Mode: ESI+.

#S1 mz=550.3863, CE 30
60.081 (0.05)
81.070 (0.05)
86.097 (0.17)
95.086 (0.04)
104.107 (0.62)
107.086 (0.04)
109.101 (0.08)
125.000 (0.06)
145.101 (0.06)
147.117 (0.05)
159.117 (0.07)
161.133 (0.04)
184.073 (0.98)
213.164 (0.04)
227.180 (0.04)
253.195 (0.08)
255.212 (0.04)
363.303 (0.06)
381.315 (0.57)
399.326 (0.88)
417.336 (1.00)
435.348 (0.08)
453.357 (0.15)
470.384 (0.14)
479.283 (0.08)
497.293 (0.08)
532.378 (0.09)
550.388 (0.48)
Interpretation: Likely the lipid LPC 20:1 (C28H56NO7P, [M+H]+). Confidence 0.86. The spectrum may be mixed. It comes off at 2.0 min.
Fragment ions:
m/z 550.388 precursor
m/z 435.348 C27H47O4+
m/z 417.336 C27H45O3+
m/z 399.326 C27H43O2+
m/z 381.315 C27H41O+
m/z 363.303 C20H44O3P+
m/z 253.195 C19H25+
m/z 184.073 C5H15NO4P+
m/z 159.117 C12H15+
m/z 147.117 C11H15+
m/z 145.101 C11H13+
m/z 125.000 C2H6O4P+
m/z 109.101 C8H13+
m/z 104.107 C5H14NO+
m/z 86.097 C5H12N+
m/z 81.070 C6H9+
m/z 60.081 C3H10N+

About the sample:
Acquired on: Thermo Q Exactive HF hybrid Orbitrap
Run type: pooled QC
This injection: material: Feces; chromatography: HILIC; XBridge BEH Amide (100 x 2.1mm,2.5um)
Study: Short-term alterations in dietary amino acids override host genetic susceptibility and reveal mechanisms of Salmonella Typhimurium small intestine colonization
